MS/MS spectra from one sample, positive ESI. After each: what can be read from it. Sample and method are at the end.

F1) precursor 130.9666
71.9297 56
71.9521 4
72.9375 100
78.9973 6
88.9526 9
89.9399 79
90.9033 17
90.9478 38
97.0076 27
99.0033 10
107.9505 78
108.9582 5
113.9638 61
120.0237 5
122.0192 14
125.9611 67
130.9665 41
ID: Probably not a sample metabolite as such: iron adduct ion, FeC2H5NO2+. RT 154 s.

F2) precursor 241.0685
70.9163 19
78.8909 23
80.9680 22
84.9600 27
113.1400 24
159.0651 49 C7H11O4+ (loss of C2H3NaO2)
174.0410 25
181.0472 100 C7H10NaO4+ (loss of C2H4O2)
241.0672 82 C9H14NaO6+ (precursor)
ID: [M+Na]+ of C9H14O6; best candidate, uncertain: triacetin, CC(=O)OCC(COC(C)=O)OC(C)=O. A better scan would help confirm this. RT 157 s.
Structure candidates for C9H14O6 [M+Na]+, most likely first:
  triacetin, CC(=O)OCC(COC(C)=O)OC(C)=O (0.58)
  none of these (0.42)

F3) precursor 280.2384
70.0657 4 C4H8N+
72.0810 38 C4H10N+
84.9603 5
106.8847 4
119.9898 5
209.1650 65 C12H21N2O+ (loss of C4H9N)
280.2382 100 C16H30N3O+ (precursor)
ID: C16H30N3O+; most likely C16H29N3O as [M+H]+. No structure assigned. RT 158 s.

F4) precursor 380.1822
70.0653 4
72.0811 17 C4H10N+
118.0855 4
120.0809 100 C8H10N+
187.1078 6 C8H15N2O3+ (loss of C10H11NO3)
191.1183 4 C11H15N2O+ (loss of C7H11NO5)
198.0782 4
217.0970 20 C12H13N2O2+ (loss of C6H13NO4)
226.9012 3
233.1129 12 C9H17N2O5+ (loss of C9H9NO)
235.1076 12 C12H15N2O3+ (loss of C6H11NO3)
263.1030 22 C13H15N2O4+ (loss of C5H11NO2)
ID: Likely Phe-Asp-Val, CC(C)C(NC(=O)C(CC(=O)O)NC(=O)C(N)Cc1ccccc1)C(=O)O or a close isomer (C18H25N3O6, [M+H]+). RT 161 s.
Structure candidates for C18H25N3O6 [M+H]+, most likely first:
  Phe-Asp-Val, CC(C)C(NC(=O)C(CC(=O)O)NC(=O)C(N)Cc1ccccc1)C(=O)O (0.72)
  none of these (0.28)

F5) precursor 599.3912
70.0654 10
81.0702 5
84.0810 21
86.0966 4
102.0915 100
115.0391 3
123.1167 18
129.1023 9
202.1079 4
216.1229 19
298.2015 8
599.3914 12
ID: By mass alone: 129.1023 C6H13N2O+, 123.1167 C9H15+, 102.0915 C5H12NO+, 84.0810 C5H10N+, 70.0654 C4H8N+. Commonly read as 84.0810 (lysine or pipecolate immonium), though other structures fit. Candidate ion formulas, none certain: C31H55N2O9+ (score 0.17, explains 95%). RT 161 s.

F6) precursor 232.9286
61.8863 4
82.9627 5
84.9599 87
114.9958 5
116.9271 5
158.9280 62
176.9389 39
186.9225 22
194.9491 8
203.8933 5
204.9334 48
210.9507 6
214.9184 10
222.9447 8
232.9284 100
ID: Likely inorganic or metal-containing ion. RT 161 s.

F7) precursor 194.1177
58.0656 19 C3H8N+ (loss of C8H8O2)
107.0489 2
135.0442 63 C8H7O2+ (loss of C3H9N)
194.1177 100 C11H16NO2+ (precursor)
ID: [M]+ of C11H16NO2; best candidate, uncertain: (4-carboxyphenyl)methyl-trimethylazanium, C[N+](C)(C)Cc1ccc(C(=O)O)cc1. RT 162 s.
Structure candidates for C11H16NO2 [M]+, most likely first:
  (4-carboxyphenyl)methyl-trimethylazanium, C[N+](C)(C)Cc1ccc(C(=O)O)cc1 (0.58)
  (3-carboxyphenyl)methyl-trimethylazanium, C[N+](C)(C)Cc1cccc(C(=O)O)c1 (0.06)
  none of these (0.36)

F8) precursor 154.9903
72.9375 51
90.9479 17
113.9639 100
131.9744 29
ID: Likely inorganic or metal-containing ion. RT 163 s.

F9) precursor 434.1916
70.0656 5 C4H8N+
86.0968 18 C5H12N+
104.1071 100 C5H14NO+
146.9819 13 C2H5NaO4P+
229.1426 4
251.1274 6 C14H19O4+ (loss of C3H15NNaO4P)
375.1192 55 C14H25NaO8P+ (loss of C3H9N)
409.6554 3
ID: Tentatively the lipid LPC 9:1;O (C17H34NO8P, [M+Na]+). RT 164 s.

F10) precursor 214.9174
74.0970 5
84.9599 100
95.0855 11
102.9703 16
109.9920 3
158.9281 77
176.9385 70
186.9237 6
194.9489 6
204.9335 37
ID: Likely inorganic or metal-containing ion. RT 164 s.

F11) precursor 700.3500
70.0655 99 C4H8N+
86.0966 64 C5H12N+
155.0813 14 C7H11N2O2+
201.1235 10 C9H17N2O3+
241.1755 7
244.1289 100 C10H18N3O4+
273.2683 6
344.1440 14
378.0327 7 C13H8N5O9+
503.8694 7
507.2211 7
579.2371 7
ID: Tentative composition C30H50N7O12+. RT 167 s.

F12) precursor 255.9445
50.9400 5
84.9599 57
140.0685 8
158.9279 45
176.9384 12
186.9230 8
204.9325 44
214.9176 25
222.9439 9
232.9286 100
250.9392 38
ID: Likely inorganic or metal-containing ion. RT 177 s.

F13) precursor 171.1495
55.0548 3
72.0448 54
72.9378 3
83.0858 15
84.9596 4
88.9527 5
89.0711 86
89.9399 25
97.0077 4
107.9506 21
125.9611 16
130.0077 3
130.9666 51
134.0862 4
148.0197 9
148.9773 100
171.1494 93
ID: Tentative composition C9H19N2O+. RT 179 s.

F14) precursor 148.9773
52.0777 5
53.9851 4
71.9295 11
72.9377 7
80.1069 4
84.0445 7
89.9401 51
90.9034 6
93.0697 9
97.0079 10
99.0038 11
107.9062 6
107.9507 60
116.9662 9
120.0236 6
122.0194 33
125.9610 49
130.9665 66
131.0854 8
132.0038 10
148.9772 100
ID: Likely inorganic or metal-containing ion. RT 184 s.

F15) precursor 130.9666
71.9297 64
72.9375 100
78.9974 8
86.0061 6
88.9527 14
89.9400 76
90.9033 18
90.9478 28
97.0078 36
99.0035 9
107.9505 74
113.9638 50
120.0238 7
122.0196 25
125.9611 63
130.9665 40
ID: Probably not a sample metabolite as such: iron adduct ion, FeC2H5NO2+. RT 184 s.

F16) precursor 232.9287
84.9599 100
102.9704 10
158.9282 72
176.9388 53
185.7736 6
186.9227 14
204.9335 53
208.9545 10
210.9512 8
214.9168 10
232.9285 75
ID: Likely inorganic or metal-containing ion. RT 192 s.

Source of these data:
Organism: Mus musculus
Instrument: Q Exactive
Preparation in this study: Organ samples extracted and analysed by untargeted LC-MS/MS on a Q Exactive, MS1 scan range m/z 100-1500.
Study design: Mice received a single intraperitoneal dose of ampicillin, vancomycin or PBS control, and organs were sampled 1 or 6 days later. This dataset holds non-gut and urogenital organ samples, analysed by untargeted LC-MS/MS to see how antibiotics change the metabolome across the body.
Sample metadata: material: lung; sex: female
Study: ABX 3D Mouse Plates 22-28
Tags: 3DMouse
